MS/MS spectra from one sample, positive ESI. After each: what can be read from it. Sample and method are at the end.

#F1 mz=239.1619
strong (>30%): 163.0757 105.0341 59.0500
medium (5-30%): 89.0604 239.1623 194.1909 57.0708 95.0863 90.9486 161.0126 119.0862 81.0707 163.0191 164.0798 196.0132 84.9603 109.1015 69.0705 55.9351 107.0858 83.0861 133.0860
Tentative composition C12H24NaO3+. This spectrum alone may not be enough to confirm it. Elutes at 2.5 min.

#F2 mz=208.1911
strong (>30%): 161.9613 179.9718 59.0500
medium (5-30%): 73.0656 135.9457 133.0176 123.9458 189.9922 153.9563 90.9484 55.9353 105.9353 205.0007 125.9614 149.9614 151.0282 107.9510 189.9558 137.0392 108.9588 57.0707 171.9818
Ion C10H26NO3+, likely [M+NH4]+ of C10H22O3; structure open. Much of the strong signal is not assigned to this ion. Elutes at 2.5 min.

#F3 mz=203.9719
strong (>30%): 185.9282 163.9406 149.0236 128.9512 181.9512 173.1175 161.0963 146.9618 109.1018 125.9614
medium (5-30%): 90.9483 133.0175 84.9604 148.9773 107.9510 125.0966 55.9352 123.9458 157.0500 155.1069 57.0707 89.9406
Reads as iron adduct ion (FeC5H8O5+). Elutes at 2.5 min.

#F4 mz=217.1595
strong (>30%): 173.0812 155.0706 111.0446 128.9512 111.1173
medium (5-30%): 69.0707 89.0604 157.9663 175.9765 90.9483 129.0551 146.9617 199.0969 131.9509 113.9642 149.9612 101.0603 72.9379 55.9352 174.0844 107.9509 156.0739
Tentative composition C15H21O+. Much of the strong signal is not assigned to this ion. Elutes at 2.5 min.

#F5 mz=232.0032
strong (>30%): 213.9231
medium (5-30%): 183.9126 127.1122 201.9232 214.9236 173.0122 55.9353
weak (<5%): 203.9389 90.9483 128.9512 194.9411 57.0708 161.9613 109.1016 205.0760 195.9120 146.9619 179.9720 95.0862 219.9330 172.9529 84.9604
Likely inorganic or metal-containing ion. Elutes at 2.5 min.

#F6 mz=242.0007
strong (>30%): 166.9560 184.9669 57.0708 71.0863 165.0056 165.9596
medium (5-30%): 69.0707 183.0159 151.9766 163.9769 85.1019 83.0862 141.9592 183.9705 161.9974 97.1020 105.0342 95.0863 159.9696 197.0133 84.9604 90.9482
No formula scored well. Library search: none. Elutes at 2.5 min.

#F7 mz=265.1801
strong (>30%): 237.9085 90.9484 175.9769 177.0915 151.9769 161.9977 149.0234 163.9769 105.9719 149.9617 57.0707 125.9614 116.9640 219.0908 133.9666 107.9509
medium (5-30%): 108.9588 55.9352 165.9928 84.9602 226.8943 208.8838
Tentative composition C16H25O3+. This spectrum alone may not be enough to confirm it. Much of the strong signal is not assigned to this ion. Elutes at 2.5 min.

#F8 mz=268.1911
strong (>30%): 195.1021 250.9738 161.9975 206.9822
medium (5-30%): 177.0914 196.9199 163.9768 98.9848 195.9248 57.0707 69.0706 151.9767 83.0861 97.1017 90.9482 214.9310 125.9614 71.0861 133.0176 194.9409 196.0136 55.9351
Ion C15H26NO3+, likely [M+NH4]+ of C15H22O3; structure open. Much of the strong signal is not assigned to this ion. Elutes at 2.5 min.

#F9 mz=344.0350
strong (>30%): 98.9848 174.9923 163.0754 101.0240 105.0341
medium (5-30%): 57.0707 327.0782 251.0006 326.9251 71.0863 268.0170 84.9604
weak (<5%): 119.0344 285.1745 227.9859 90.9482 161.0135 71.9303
Fragments with one fitting formula: 101.0240 C4H5O3+, 71.0863 C5H11+, 57.0707 C4H9+. No formula scored well. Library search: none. Elutes at 2.5 min.

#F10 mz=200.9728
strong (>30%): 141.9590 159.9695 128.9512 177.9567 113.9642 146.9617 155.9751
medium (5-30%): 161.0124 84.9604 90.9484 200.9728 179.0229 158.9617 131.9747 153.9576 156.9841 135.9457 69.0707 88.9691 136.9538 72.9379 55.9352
Reads as iron adduct ion (FeC5H7NO4+). Elutes at 2.5 min.

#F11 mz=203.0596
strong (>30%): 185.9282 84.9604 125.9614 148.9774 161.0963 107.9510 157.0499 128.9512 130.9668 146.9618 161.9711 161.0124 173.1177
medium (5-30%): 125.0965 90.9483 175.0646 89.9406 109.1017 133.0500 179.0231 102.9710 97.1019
Neutral losses: CO to 175.0646, C3H6 to 161.0124. Fragments with one fitting formula: 125.0965 C8H13O+. No formula scored well. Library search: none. Elutes at 2.5 min.

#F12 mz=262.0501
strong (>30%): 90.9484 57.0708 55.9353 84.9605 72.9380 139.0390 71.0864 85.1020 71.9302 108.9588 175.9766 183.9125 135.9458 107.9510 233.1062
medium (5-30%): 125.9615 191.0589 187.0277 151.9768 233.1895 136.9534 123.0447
Likely inorganic or metal-containing ion. Elutes at 2.5 min.

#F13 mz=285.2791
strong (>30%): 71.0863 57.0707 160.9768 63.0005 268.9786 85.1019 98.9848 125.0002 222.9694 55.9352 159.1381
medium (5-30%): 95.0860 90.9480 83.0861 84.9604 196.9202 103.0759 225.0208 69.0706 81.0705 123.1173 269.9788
Ion C18H37O2+, likely [M+H]+ of C18H36O2; structure open. Elutes at 2.5 min.

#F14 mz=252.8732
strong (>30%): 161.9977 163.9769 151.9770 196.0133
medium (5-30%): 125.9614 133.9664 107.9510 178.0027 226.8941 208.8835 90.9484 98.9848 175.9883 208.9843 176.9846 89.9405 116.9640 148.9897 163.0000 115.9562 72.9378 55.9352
Likely inorganic or metal-containing ion. Elutes at 2.5 min.

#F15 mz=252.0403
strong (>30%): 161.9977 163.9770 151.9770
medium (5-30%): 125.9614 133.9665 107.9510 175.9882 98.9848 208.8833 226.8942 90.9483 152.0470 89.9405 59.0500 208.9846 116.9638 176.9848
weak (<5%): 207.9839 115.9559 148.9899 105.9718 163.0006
Likely inorganic or metal-containing ion. Elutes at 2.6 min.

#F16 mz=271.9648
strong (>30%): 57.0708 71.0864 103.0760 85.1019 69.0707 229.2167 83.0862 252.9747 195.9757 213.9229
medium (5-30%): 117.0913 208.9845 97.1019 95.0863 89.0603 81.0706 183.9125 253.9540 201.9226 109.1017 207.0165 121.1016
Neutral losses: H2O to 253.9540. Fragments with one fitting formula: 71.0864 C5H11+, 69.0707 C5H9+, 57.0708 C4H9+. No formula scored well. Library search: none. Elutes at 2.6 min.

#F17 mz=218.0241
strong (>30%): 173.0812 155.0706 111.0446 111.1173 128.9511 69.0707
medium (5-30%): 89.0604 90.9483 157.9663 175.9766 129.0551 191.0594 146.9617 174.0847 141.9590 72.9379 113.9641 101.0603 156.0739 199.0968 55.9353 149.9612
Neutral losses: C3H6 to 175.9766. No formula scored well. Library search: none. Elutes at 2.6 min.

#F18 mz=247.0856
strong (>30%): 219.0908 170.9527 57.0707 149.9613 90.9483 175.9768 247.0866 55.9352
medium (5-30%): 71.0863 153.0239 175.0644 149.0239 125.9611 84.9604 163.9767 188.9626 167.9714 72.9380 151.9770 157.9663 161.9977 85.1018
Reads as iron adduct ion (FeC7H19N4O2+). Elutes at 2.6 min.

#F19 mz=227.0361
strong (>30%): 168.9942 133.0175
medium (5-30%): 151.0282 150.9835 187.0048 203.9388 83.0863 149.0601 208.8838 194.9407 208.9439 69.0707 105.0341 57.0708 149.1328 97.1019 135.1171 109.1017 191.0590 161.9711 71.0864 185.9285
Fragments with one fitting formula: 69.0707 C5H9+. No formula scored well. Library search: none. Elutes at 2.6 min.

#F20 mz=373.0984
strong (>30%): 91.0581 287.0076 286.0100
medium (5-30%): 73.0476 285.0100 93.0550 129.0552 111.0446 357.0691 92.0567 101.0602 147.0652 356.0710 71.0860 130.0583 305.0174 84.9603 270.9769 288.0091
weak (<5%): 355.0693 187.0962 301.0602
Fragments with one fitting formula: 129.0552 C6H9O3+, 111.0446 C6H7O2+, 101.0602 C5H9O2+, 93.0550 C3H9O3+, 71.0860 C5H11+. No formula scored well. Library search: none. Elutes at 2.6 min.

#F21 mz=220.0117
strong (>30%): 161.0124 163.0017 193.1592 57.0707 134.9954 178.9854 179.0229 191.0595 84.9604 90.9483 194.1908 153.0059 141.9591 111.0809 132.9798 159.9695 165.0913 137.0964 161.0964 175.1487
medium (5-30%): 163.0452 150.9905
No formula scored well. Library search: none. Elutes at 2.6 min.

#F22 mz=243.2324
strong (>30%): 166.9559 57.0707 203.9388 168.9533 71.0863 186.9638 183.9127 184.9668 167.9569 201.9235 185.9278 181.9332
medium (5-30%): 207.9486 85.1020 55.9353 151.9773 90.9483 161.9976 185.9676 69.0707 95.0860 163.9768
Ion C15H31O2+, likely [M+H]+ of C15H30O2; structure open. Much of the strong signal is not assigned to this ion. Elutes at 2.6 min.

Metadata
Source given for the study: environmental samples
Study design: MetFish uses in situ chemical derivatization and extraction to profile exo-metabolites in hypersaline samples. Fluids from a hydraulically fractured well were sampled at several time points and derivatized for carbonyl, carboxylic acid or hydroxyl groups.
This injection: method: amino acid targeted analysis; material: fracking fluid
Data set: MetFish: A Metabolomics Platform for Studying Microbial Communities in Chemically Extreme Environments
